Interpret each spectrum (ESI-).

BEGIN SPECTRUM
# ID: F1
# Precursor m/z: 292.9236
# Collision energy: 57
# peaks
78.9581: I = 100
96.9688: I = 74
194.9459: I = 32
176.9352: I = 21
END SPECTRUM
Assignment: Reads as inorganic or metal-containing ion. Retention 2.9 min.

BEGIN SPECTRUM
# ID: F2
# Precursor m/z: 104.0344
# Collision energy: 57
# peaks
74.0239: I = 100 [C2H4NO2- glycinate]
72.0082: I = 55 [C2H2NO2-]
104.0345: I = 36 [C3H6NO3- precursor]
100.1704: I = 5
END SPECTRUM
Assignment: [M-H]- of C3H7NO3, probably SERINE, NC(CO)C(=O)O. Likely class: Carboxylic acids and derivatives. A better scan would help confirm this. Retention 2.9 min.
Candidates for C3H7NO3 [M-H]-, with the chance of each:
SERINE, NC(CO)C(=O)O, p=0.86
something else, p=0.14

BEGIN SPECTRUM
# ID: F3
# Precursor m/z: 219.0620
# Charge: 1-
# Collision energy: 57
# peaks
219.0621: I = 100 [C7H11N2O6- precursor]
145.0611: I = 47 [C5H9N2O3-]
88.0395: I = 44 [C3H6NO2-]
104.0344: I = 42 [C3H6NO3-]
103.0505: I = 37 [C3H7N2O2-]
115.0029: I = 28 [C4H3O4-]
73.0399: I = 24 [C2H5N2O-]
175.0722: I = 13 [C6H11N2O4-]
71.0242: I = 12 [C2H3N2O-]
71.0132: I = 12 [C3H3O2-]
201.0518: I = 8 [C7H9N2O5-]
74.0237: I = 3 [C2H4NO2-]
132.0294: I = 3 [C4H6NO4-]
72.0084: I = 3 [C2H2NO2-]
157.0610: I = 2 [C6H9N2O3-]
189.0510: I = 2 [C6H9N2O5-]
85.0403: I = 2
210.9089: I = 2
END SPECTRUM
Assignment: [M-H]- of C7H12N2O6; a weak lead is H-ser-asp-oh, NC(CO)C(=O)NC(CC(=O)O)C(=O)O or something close to it. Likely class: Carboxylic acids and derivatives. Retention 2.9 min.
Candidates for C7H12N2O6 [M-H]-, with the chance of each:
H-ser-asp-oh, NC(CO)C(=O)NC(CC(=O)O)C(=O)O, p=0.63
something else, p=0.37

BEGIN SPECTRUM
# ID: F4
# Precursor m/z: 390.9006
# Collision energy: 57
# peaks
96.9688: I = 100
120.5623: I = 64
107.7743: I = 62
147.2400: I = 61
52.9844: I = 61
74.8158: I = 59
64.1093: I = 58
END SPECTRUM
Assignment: Reads as inorganic or metal-containing ion. A better scan would help confirm this. Retention 2.9 min.

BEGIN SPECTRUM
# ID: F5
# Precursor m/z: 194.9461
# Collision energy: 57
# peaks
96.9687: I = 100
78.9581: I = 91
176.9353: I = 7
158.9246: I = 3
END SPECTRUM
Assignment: Reads as inorganic or metal-containing ion. Retention 2.9 min.

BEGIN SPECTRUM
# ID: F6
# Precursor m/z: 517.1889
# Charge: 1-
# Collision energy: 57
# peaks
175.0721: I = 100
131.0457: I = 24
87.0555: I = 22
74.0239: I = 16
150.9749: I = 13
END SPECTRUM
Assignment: Formula candidates: C18H33N2O15- (score 0.30, explains 100%). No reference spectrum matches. Retention 2.9 min.

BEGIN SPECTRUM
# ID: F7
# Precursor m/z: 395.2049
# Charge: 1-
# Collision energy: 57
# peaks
395.2034: I = 100 [C17H27N6O5- precursor]
108.0562: I = 23 [C5H6N3-]
93.0448: I = 22 [C5H5N2-]
127.0503: I = 16 [C5H7N2O2-]
145.0619: I = 14 [C5H9N2O3-]
END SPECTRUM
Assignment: [M-H]- of C17H28N6O5; a weak lead is CC(C)CC(NC(=O)C(N)Cc1cnc[nH]1)C(=O)NC(CCC(N)=O)C(=O)O or something close to it. Likely class: Polypeptides. Retention 2.8 min.

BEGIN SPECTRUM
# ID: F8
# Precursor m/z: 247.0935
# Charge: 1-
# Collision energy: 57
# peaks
247.0935: I = 100 [C9H15N2O6- precursor]
102.0552: I = 49 [C4H8NO2-]
128.0343: I = 39 [C5H6NO3-]
118.0500: I = 26 [C4H8NO3-]
159.0767: I = 21 [C6H11N2O3-]
74.0238: I = 18 [C2H4NO2-]
185.0563: I = 16 [C7H9N2O4-]
115.0868: I = 16 [C5H11N2O-]
73.0398: I = 15 [C2H5N2O-]
229.0829: I = 15 [C9H13N2O5-]
203.0671: I = 7 [C7H11N2O5-]
141.0662: I = 6 [C6H9N2O2-]
146.0451: I = 5 [C5H8NO4-]
84.0443: I = 4 [C4H6NO-]
203.1014: I = 3 [C8H15N2O4-]
231.2115: I = 2
86.0598: I = 2 [C4H8NO-]
237.0641: I = 2
END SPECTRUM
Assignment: [M-H]- of C9H16N2O6; a weak lead is Thr-Glu, CC(O)C(N)C(=O)NC(CCC(=O)O)C(=O)O or something close to it. Likely class: Carboxylic acids and derivatives. Retention 2.9 min.
Candidates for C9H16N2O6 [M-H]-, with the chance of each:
Thr-Glu, CC(O)C(N)C(=O)NC(CCC(=O)O)C(=O)O, p=0.66
something else, p=0.34

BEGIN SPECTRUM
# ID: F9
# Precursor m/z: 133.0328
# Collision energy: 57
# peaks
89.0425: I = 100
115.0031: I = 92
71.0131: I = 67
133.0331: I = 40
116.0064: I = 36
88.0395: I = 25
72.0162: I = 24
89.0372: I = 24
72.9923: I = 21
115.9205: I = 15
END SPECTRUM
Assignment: The ion is C4H6NO4-. The selected precursor is its M+1 isotope peak. Retention 2.9 min.

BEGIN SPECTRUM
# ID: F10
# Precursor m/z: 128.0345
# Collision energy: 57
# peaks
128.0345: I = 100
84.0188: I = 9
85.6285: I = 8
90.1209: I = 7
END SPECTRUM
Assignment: The ion is C5H6NO3-. A better scan would help confirm this. Retention 2.9 min.

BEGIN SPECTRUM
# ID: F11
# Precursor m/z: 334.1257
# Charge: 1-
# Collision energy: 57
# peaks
128.0347: I = 100 [C5H6NO3-]
334.1257: I = 97 [C12H20N3O8- precursor]
74.0236: I = 46 [C2H4NO2-]
153.0659: I = 45 [C7H9N2O2-]
141.0657: I = 32 [C6H9N2O2-]
272.1244: I = 28 [C11H18N3O5-]
185.0559: I = 26 [C7H9N2O4-]
104.0341: I = 26 [C3H6NO3-]
247.0928: I = 23 [C9H15N2O6-]
118.0501: I = 22 [C4H8NO3-]
316.1148: I = 21 [C12H18N3O7-]
167.0453: I = 21 [C7H7N2O3-]
233.0688: I = 20
127.0866: I = 19 [C6H11N2O-]
236.0640: I = 19 [C10H10N3O4-]
153.9137: I = 15
END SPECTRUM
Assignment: [M-H]- of C12H21N3O8; a weak lead is Thr-Glu-Ser, CC(O)C(N)C(=O)NC(CCC(=O)O)C(=O)NC(CO)C(=O)O or something close to it. Retention 3.0 min.
Candidates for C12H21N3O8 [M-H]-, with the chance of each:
Thr-Glu-Ser, CC(O)C(N)C(=O)NC(CCC(=O)O)C(=O)NC(CO)C(=O)O, p=0.57
something else, p=0.43

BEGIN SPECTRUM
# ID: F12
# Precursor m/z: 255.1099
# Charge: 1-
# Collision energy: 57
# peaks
211.0834: I = 100
74.0238: I = 64 [C2H4NO2-]
255.1098: I = 57 [C10H15N4O4- precursor]
81.0449: I = 35 [C4H5N2-]
167.0933: I = 26 [C7H11N4O-]
93.0450: I = 22 [C5H5N2-]
150.0665: I = 21 [C7H8N3O-]
154.0616: I = 17 [C6H8N3O2-]
80.0370: I = 16
108.0558: I = 13 [C5H6N3-]
85.0397: I = 12 [C3H5N2O-]
136.0508: I = 4
211.1507: I = 3
110.0715: I = 3
211.0341: I = 3
158.1380: I = 3
115.8595: I = 2
152.8839: I = 2
END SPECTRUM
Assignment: The ion is C10H15N4O4-. Retention 3.0 min.

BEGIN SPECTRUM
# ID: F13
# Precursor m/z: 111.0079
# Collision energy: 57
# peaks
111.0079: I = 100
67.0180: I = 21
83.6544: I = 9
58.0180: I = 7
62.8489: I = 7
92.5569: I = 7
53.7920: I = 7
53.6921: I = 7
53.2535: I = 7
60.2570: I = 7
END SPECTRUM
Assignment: The ion is C5H3O3-. A better scan would help confirm this. Retention 2.9 min.

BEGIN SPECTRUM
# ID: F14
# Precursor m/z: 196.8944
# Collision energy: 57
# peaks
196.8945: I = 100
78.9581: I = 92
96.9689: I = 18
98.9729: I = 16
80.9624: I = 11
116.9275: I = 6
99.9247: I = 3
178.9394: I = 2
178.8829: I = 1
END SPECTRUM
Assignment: Reads as inorganic or metal-containing ion. Retention 2.9 min.

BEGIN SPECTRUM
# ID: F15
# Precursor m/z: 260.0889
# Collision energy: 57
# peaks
145.0615: I = 100 [C5H9N2O3-]
242.0780: I = 93 [C9H12N3O5-]
113.0349: I = 57 [C4H5N2O2-]
96.0086: I = 46 [C4H2NO2-]
260.0896: I = 39 [C9H14N3O6- precursor]
127.0506: I = 38 [C5H7N2O2-]
131.0458: I = 37 [C4H7N2O3-]
114.0189: I = 36 [C4H4NO3-]
84.0447: I = 20 [C4H6NO-]
70.0288: I = 20 [C3H4NO-]
87.0555: I = 19 [C3H7N2O-]
128.0347: I = 18 [C5H6NO3-]
101.0710: I = 15 [C4H9N2O-]
188.8961: I = 14
END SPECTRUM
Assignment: C9H14N3O6-; most likely C9H15N3O6 as [M-H]-. No structure assigned. Retention 3.0 min.
Candidates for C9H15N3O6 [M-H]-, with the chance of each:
aspartylglutamine, NC(=O)CCC(NC(=O)C(N)CC(=O)O)C(=O)O, p=0.29
glu-asn, NC(=O)CC(NC(=O)C(N)CCC(=O)O)C(=O)O, p=0.13
something else, p=0.58

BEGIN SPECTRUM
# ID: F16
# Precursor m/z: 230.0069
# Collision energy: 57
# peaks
132.0295: I = 100 [C4H6NO4-]
88.0396: I = 29 [C3H6NO2-]
115.0025: I = 9 [C4H3O4-]
78.9578: I = 8 [O3P-]
181.8398: I = 6
216.0141: I = 6
218.0333: I = 6
95.9965: I = 6
END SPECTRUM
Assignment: C4H9NO8P-; most likely C4H10NO8P as [M-H]-. No structure assigned. Likely class: Carboxylic acids and derivatives. Retention 2.9 min.
Candidates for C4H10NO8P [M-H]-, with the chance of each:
2-amino-3,4-dihydroxy-4-phosphonooxybutanoic acid, NC(C(=O)O)C(O)C(O)OP(=O)(O)O, p=0.28
NC(CC(O)(O)OP(=O)(O)O)C(=O)O (in silico), p=0.08
something else, p=0.64

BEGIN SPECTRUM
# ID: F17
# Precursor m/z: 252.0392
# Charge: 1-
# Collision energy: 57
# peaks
78.9582: I = 100 [O3P-]
96.9688: I = 99 [H2O4P-]
154.0617: I = 49 [C6H8N3O2-]
93.0451: I = 8 [C5H5N2-]
137.0352: I = 8
159.8625: I = 5
246.7577: I = 5
212.8783: I = 5
66.0510: I = 5
211.0334: I = 5
186.7893: I = 4
END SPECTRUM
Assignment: Ion formula probably C6H11N3O6P-. Likely class: Carboxylic acids and derivatives. Retention 2.9 min.

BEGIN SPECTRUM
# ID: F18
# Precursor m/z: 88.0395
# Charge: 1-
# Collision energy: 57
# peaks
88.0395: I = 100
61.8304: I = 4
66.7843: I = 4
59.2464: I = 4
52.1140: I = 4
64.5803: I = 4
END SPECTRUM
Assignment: Ion formula probably C3H6NO2-. Possibly formed in the source. Retention 2.9 min.

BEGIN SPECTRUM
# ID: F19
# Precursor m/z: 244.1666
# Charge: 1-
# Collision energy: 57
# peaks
244.1667: I = 100 [C11H22N3O3- precursor]
116.0709: I = 16 [C5H10NO2-]
200.1766: I = 15 [C10H22N3O-]
183.1502: I = 3 [C10H19N2O-]
100.0756: I = 2 [C5H10NO-]
77.0222: I = 2
END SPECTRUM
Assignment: C11H22N3O3-; most likely C11H23N3O3 as [M-H]-. No structure assigned. Likely class: Carboxylic acids and derivatives. Retention 2.9 min.
Candidates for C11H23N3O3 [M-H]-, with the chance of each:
Lysylvaline, CC(C)C(NC(=O)C(N)CCCCN)C(=O)O, p=0.22
CCNCCCNC(=O)NC(C(=O)O)C(C)C, p=0.03
something else, p=0.75

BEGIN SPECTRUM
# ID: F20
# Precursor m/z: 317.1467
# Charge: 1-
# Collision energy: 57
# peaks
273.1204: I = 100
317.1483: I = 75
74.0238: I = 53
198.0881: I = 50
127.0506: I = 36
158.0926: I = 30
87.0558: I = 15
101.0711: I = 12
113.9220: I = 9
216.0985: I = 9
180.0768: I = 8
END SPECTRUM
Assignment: Formula candidates: C12H21N4O6- (score 0.33, explains 94%); C10H26N2O7P- (score 0.11, explains 94%). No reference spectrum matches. Retention 2.9 min.

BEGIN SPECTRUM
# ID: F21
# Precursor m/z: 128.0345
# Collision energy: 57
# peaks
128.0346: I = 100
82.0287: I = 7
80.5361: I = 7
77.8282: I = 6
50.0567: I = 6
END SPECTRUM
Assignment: The ion is C5H6NO3-. Retention 3.0 min.

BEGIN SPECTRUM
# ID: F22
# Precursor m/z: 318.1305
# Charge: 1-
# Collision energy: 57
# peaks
318.1316: I = 100 [C12H20N3O7- precursor]
128.0343: I = 27 [C5H6NO3-]
88.0392: I = 25 [C3H6NO2-]
172.1079: I = 21 [C7H14N3O2-]
145.0609: I = 17 [C5H9N2O3-]
102.0546: I = 16 [C4H8NO2-]
203.1010: I = 14 [C8H15N2O4-]
265.2999: I = 12
END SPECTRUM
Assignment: Ion formula probably C12H20N3O7-. Retention 2.9 min.
Candidates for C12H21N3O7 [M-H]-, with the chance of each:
Val-Ser-Asp, CC(C)C(N)C(=O)NC(CO)C(=O)NC(CC(=O)O)C(=O)O, p=0.14
Thr-Ala-Glu, CC(NC(=O)C(N)C(C)O)C(=O)NC(CCC(=O)O)C(=O)O, p=0.05
something else, p=0.81

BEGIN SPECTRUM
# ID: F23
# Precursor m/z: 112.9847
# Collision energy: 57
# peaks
68.9948: I = 100 [CF3-]
112.9853: I = 4 [C2F3O2- precursor]
END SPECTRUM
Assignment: [M-H]- of C2HF3O2, probably Trifluoroacetic acid, O=C(O)C(F)(F)F. Likely class: Carboxylic acids and derivatives. A better scan would help confirm this. Retention 3.0 min.
Candidates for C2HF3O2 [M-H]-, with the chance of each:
Trifluoroacetic acid, O=C(O)C(F)(F)F, p=0.77
something else, p=0.23

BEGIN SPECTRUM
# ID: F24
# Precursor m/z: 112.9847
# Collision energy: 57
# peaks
68.9949: I = 100 [CF3-]
112.9844: I = 4 [C2F3O2- precursor]
55.5229: I = 1
68.7793: I = 1
90.1734: I = 1
90.1449: I = 1
53.6851: I = 1
END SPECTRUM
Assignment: C2F3O2-; most likely C2HF3O2 as [M-H]-. No structure assigned. A better scan would help confirm this. Retention 2.9 min.
Candidates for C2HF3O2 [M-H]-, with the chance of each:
Trifluoroacetic acid, O=C(O)C(F)(F)F, p=0.43
2,2-difluoro-2-hydroxyacetyl fluoride, O=C(F)C(O)(F)F, p=0.04
something else, p=0.53

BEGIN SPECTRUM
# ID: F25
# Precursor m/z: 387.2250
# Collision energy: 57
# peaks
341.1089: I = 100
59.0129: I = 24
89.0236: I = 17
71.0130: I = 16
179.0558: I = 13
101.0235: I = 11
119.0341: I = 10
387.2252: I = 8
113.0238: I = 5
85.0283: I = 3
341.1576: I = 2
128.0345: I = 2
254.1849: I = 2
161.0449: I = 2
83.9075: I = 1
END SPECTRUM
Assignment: Likely magnesium adduct ion: MgC15H38NO6Cl-. The spectrum may be mixed. Retention 2.9 min.

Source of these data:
Acquired on: Thermo Q Exactive HF hybrid Orbitrap
Medium: Brain Heart Infusion
Dose: 20 µM
Treatment: Amisulpride
Run type: medium control
Material: bacterial growth medium
Run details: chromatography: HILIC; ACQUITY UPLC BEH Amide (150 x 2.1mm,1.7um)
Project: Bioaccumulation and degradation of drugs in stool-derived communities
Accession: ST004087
